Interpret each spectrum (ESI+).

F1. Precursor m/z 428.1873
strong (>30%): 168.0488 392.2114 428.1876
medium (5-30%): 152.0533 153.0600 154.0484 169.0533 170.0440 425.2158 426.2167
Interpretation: Neutral losses: HCl to 392.2114. RT 235 s.

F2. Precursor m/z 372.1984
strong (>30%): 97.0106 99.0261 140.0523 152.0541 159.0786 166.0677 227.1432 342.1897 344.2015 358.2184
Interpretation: Tentative composition C22H30NO2S+. Another ion of the same compound would help confirm this. (p = 0.55). RT 207 s.
Peak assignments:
  m/z 342.1897 C21H28NOS+ (loss of CH2O)
  m/z 227.1432 C16H19O+
  m/z 99.0261 C5H7S+
  m/z 97.0106 C5H5S+

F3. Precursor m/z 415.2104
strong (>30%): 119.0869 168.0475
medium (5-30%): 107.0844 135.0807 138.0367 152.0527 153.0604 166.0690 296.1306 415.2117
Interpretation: Tentative composition C24H31O6+. Much of the strong signal is not assigned to this ion. RT 231 s.

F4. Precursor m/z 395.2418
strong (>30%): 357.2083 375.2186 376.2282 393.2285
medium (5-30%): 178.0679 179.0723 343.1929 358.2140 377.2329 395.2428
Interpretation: Unassigned. RT 234 s.

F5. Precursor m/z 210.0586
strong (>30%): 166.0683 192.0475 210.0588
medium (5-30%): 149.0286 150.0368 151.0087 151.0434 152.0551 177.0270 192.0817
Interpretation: C10H12NO2S+; most likely C10H11NO2S as [M+H]+. No structure assigned. (p = 0.79). RT 188 s.
Peak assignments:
  m/z 210.0588 C10H12NO2S+ precursor
  m/z 192.0475 C10H10NOS+ (loss of H2O)
  m/z 151.0087 C7H5NOS+•
  m/z 150.0368 C8H8NS+ (loss of C2H4O2)
  m/z 149.0286 C8H7NS+•

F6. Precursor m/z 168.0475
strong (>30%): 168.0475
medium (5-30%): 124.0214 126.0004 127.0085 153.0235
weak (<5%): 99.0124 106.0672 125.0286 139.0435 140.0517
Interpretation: C8H10NOS+; most likely C8H9NOS as [M+H]+. No structure assigned. Likely class: Azoles. (p = 0.76). RT 228 s.
Candidates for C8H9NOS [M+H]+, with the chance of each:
  2-(2-methylcyclopropyl)-1,3-thiazole-5-carbaldehyde, CC1CC1c1ncc(C=O)s1 (18%)
  2-(2-methylcyclopropyl)-1,3-thiazole-4-carbaldehyde, CC1CC1c1nc(C=O)cs1 (4%)
  2-(cyclopropylmethyl)-1,3-thiazole-5-carbaldehyde, O=Cc1cnc(CC2CC2)s1 (3%)
  something else (75%)
Peak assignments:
  m/z 153.0235 C7H7NOS+•
  m/z 127.0085 C5H5NOS+•
  m/z 126.0004 C5H4NOS+ (loss of C3H6)
  m/z 125.0286 C6H7NS+•
  m/z 124.0214 C6H6NS+ (loss of C2H4O)

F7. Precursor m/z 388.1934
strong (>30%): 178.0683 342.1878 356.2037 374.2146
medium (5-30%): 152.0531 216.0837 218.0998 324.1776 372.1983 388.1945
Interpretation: Tentative composition C22H30NO3S+. A better scan would help confirm this. RT 227 s.

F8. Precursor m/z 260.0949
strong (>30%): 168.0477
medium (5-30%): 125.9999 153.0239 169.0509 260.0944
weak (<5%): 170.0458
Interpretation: Tentative composition C11H18NO4S+. (p = 0.54). RT 186 s.
Candidates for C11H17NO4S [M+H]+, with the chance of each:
  CCOC(=O)CC(O)Cn1c(C)c(C)sc1=O (13%)
  CCOC(=O)CC(O)C(O)c1nc(C)c(C)s1 (6%)
  dimethyl 2-[(2-iminothiolan-3-yl)methyl]butanedioate, COC(=O)CC(CC1CCSC1=N)C(=O)OC (5%)
  something else (76%)
Peak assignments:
  m/z 260.0944 C11H18NO4S+ precursor
  m/z 125.9999 C5H4NOS+

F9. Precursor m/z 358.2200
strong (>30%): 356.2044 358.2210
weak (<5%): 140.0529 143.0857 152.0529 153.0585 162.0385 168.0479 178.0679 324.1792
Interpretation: Fragments with one fitting formula: 143.0857 C11H11+. Candidate ion formulas, none certain: C22H32NOS+, score 0.24. RT 190 s.

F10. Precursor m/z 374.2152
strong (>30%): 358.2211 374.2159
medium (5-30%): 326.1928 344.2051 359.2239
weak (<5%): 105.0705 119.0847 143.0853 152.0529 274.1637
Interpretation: Candidate ion formulas, none certain: C22H32NO2S+, score 0.57. The first would be C22H31NO2S as [M+H]+. Assuming C22H32NO2S+: main product ions: 344.2051 C21H30NOS+, 326.1928 C21H28NS+, 274.1637 C17H24NS+, 143.0853 C11H11+. RT 190 s.

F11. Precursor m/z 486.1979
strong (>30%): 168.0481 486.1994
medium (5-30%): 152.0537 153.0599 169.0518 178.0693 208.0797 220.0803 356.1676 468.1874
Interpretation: Neutral losses: H2O to 468.1874. Candidate ion formulas, none certain: C26H33ClN3O2S+, score 0.12. RT 203 s.

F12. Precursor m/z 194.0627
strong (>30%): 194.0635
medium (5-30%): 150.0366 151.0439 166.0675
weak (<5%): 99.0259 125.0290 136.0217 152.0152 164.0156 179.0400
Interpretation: Neutral losses: C3H6 to 152.0152. Candidate ion formulas, none certain: C10H12NOS+, score 0.86. The first would be C10H11NOS as [M+H]+. Assuming C10H12NOS+: main product ions: 164.0156 C8H6NOS+, 150.0366 C8H8NS+, 136.0217 C7H6NS+, 99.0259 C5H7S+. RT 199 s.

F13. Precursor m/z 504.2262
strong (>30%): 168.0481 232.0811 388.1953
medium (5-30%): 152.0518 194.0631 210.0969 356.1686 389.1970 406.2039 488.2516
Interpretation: Candidate ion formulas, none certain: C23H38NO9S+, score 0.15. RT 234 s.

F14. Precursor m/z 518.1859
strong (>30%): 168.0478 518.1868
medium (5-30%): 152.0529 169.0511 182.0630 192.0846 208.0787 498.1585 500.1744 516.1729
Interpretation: Neutral losses: H2O to 500.1744. RT 199 s.

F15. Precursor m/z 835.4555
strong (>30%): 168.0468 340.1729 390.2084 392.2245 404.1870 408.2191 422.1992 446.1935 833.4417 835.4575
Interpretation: No confident match or formula. RT 197 s.

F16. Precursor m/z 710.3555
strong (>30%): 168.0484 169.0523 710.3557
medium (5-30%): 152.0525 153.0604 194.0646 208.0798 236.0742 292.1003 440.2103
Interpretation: Candidate ion formulas, none certain: C40H56NO6S2+, score 0.08. RT 231 s.

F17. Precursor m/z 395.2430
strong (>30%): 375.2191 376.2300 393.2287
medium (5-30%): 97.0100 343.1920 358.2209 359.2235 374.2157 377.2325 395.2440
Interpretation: Tentative composition C22H35O6+. A better scan would help confirm this. RT 196 s.

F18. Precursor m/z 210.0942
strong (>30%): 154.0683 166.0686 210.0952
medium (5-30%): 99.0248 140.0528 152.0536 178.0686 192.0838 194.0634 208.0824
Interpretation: Tentative composition C11H16NOS+. (p = 0.57). RT 196 s.
Peak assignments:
  m/z 210.0952 C11H16NOS+ precursor
  m/z 194.0634 C10H12NOS+ (loss of CH4)
  m/z 192.0838 C11H14NS+ (loss of H2O)

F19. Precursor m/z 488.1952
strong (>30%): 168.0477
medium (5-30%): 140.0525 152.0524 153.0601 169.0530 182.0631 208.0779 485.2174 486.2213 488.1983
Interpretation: Candidate ion formulas, none certain: C22H34NO9S+, score 0.26. RT 186 s.

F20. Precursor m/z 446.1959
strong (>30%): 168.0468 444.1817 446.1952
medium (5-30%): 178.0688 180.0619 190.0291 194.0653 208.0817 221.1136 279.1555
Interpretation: Candidate ion formulas, none certain: C19H32N3O7S+, score 0.09. RT 206 s.

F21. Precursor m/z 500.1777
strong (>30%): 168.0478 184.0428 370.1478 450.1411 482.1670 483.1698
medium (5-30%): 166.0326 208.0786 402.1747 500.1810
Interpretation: Neutral losses: H2O to 482.1670. RT 224 s.

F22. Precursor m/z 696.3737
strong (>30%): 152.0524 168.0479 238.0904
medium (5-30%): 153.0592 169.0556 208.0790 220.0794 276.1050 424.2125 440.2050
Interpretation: No confident match or formula. RT 230 s.

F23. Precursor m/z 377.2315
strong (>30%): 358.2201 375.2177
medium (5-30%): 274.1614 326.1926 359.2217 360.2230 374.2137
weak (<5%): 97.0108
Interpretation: Tentative composition C20H34NaO5+. A better scan would help confirm this. RT 200 s.

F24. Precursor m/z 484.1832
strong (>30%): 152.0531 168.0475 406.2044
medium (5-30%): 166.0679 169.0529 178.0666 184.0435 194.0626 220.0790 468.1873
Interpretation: Candidate ion formulas, none certain: C23H34NO6S2+, score 0.22. RT 196 s.

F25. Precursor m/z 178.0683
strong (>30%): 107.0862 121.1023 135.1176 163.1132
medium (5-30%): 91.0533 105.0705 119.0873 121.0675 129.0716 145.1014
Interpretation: Ion formula C10H12NS+; adduct and structure open. Possibly formed in the source. Much of the strong signal is not assigned to this ion. RT 195 s.

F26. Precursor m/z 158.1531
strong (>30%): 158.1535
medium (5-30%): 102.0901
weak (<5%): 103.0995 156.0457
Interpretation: Tentative composition C9H20NO+. A better scan would help confirm this. RT 199 s.

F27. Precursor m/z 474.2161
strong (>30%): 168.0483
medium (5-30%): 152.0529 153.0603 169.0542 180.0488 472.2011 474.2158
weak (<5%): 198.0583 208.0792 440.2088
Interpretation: Candidate ion formulas, none certain: C22H36NO8S+, score 0.43. RT 196 s.

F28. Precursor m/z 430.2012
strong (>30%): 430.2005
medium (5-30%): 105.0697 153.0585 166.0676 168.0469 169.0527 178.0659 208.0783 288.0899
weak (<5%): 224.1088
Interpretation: Tentative composition C22H33NNaO4S+. Another ion of the same compound would help confirm this. (p = 0.74). RT 200 s.
Peak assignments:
  m/z 430.2005 C22H33NNaO4S+ precursor
  m/z 105.0697 C8H9+

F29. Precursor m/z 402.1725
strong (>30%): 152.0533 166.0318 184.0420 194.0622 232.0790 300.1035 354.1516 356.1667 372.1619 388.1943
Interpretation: Neutral losses: CH2O to 372.1619, CH2O2 to 356.1667. RT 227 s.

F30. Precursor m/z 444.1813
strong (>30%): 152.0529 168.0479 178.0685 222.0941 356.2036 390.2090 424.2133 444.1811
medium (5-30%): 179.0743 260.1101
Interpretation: Unassigned. RT 205 s.

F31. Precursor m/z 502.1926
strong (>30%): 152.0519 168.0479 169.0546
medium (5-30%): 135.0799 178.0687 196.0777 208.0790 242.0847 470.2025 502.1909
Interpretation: Candidate ion formulas, none certain: C26H32NO7S+, score 0.10. RT 213 s.

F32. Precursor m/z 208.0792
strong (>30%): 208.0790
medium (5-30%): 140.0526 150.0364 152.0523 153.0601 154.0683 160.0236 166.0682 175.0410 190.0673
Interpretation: C11H14NOS+; most likely C11H13NOS as [M+H]+. No structure assigned. (p = 0.79). RT 232 s.
Peak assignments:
  m/z 190.0673 C11H12NS+ (loss of H2O)
  m/z 150.0364 C8H8NS+ (loss of C3H6O)

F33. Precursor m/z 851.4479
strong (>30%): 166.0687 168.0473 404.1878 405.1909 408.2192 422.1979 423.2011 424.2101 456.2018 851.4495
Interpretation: Not annotated. RT 198 s.

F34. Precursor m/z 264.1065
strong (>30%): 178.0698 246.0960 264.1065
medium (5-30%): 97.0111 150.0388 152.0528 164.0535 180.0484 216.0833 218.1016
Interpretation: Tentative composition C14H18NO2S+. (p = 0.65). RT 215 s.
Peak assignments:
  m/z 264.1065 C14H18NO2S+ precursor
  m/z 246.0960 C14H16NOS+ (loss of H2O)
  m/z 216.0833 C13H14NS+ (loss of CH4O2)
  m/z 180.0484 C9H10NOS+ (loss of C5H8O)
  m/z 164.0535 C9H10NS+
  m/z 97.0111 C5H5S+

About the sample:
Organism or sample type: Cyanobacteria
Mass spectrometer: maXis
Project: Cyanobacteria Plate 32 33 34
Keywords: cyanobacterial extracts
